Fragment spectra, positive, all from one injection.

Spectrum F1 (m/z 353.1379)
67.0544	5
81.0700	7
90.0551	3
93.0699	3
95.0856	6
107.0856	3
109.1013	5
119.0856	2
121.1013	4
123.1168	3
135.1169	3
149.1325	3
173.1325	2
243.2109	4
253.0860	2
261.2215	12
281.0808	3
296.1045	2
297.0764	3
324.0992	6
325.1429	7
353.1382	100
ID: Neutral losses: CO to 325.1429, C4H8 to 297.0764. Small ions: 173.1325 C13H17+, 149.1325 C11H17+, 135.1169 C10H15+, 123.1168 C9H15+, 121.1013 C9H13+, 119.0856 C9H11+, 109.1013 C8H13+, 107.0856 C8H11+, 95.0856 C7H11+, 93.0699 C7H9+, 90.0551 C3H8NO2+, 81.0700 C6H9+, 67.0544 C5H7+. Retention 430 s.

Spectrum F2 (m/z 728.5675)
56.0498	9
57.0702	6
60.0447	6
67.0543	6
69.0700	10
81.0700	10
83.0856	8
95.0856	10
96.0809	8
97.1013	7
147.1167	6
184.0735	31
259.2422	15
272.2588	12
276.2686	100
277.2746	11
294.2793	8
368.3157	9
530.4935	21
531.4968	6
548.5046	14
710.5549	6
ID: Neutral losses: C6H12O6 to 548.5046. Small ions: 147.1167 C11H15+, 97.1013 C7H13+, 96.0809 C6H10N+, 95.0856 C7H11+, 83.0856 C6H11+, 81.0700 C6H9+, 69.0700 C5H9+, 67.0543 C5H7+, 60.0447 C2H6NO+, 57.0702 C4H9+, 56.0498 C3H6N+. Retention 580 s.

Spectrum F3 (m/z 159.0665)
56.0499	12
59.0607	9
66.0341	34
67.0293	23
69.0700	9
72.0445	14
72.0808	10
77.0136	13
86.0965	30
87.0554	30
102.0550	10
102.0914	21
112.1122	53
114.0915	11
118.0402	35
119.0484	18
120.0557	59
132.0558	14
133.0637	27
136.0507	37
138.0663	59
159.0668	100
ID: Tentative composition C8H7N4+. This spectrum alone may not be enough to confirm it. Retention 668 s.

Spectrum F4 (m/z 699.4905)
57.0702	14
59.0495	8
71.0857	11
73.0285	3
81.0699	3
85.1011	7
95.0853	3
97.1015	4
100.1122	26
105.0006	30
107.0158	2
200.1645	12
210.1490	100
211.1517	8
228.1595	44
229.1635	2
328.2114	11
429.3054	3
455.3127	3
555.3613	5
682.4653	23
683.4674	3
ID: Tentatively Enniatin A, CCC(C)C1C(=O)OC(C(C)C)C(=O)N(C)C(C(C)CC)C(=O)OC(C(C)C)C(=O)N(C)C(C(C)CC)C(=O)OC(C(C)C)C(=O)N1C or a related isomer (C36H63N3O9, [M+NH4]+). (p = 0.54). Retention 690 s.
Structure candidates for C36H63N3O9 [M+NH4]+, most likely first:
Enniatin A, CCC(C)C1C(=O)OC(C(C)C)C(=O)N(C)C(C(C)CC)C(=O)OC(C(C)C)C(=O)N(C)C(C(C)CC)C(=O)OC(C(C)C)C(=O)N1C 0.54
Enniatin C, CC(C)CC1C(=O)OC(C(C)C)C(=O)N(C)C(CC(C)C)C(=O)OC(C(C)C)C(=O)N(C)C(CC(C)C)C(=O)OC(C(C)C)C(=O)N1C 0.04
other 0.42
Peaks:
m/z 57.0702 C4H9+
m/z 59.0495 C3H7O+
m/z 71.0857 C5H11+
m/z 85.1011 C6H13+
m/z 100.1122 C6H14N+
m/z 200.1645 C11H22NO2+
m/z 210.1490 C12H20NO2+
m/z 228.1595 C12H22NO3+
m/z 328.2114 C17H30NO5+
m/z 682.4653 C36H64N3O9+ loss of NH3

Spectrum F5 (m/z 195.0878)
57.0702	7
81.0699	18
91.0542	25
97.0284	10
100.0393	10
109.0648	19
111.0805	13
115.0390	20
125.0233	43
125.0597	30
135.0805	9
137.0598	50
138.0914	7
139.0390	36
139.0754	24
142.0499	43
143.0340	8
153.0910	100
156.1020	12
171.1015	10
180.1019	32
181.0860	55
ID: Small ions: 156.1020 C8H14NO2+, 142.0499 C6H8NO3+, 139.0390 C7H7O3+, 138.0914 C8H12NO+, 135.0805 C9H11O+, 125.0597 C7H9O2+, 125.0233 C6H5O3+, 100.0393 C4H6NO2+, 91.0542 C7H7+, 57.0702 C4H9+. Often a marker: 91.0542 (benzyl or tropylium); isomers are possible. Retention 710 s.

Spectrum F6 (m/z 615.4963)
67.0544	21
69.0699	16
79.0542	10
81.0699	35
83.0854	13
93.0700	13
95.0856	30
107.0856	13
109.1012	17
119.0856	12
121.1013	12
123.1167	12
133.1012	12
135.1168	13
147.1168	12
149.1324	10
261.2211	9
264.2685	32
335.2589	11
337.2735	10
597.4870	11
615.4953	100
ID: The ion is C39H67O5+. A better scan would help confirm this. (p = 0.94). Retention 723 s.
Peaks:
m/z 67.0544 C5H7+
m/z 69.0699 C5H9+
m/z 79.0542 C6H7+
m/z 81.0699 C6H9+
m/z 83.0854 C6H11+
m/z 93.0700 C7H9+
m/z 95.0856 C7H11+
m/z 107.0856 C8H11+
m/z 109.1012 C8H13+
m/z 119.0856 C9H11+
m/z 121.1013 C9H13+
m/z 123.1167 C9H15+
m/z 133.1012 C10H13+
m/z 135.1168 C10H15+
m/z 147.1168 C11H15+
m/z 149.1324 C11H17+
m/z 261.2211 C18H29O+
m/z 335.2589 C21H35O3+
m/z 337.2735 C21H37O3+
m/z 597.4870 C39H65O4+ loss of H2O
m/z 615.4953 precursor

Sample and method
Mass spectrometer: Q Exactive
Study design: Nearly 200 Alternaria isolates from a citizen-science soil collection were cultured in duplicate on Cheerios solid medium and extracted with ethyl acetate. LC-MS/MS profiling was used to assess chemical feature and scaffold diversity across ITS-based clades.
Run type: pooled QC
Method: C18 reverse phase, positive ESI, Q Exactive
Title: Chemical and Genetic Fungal Diversity
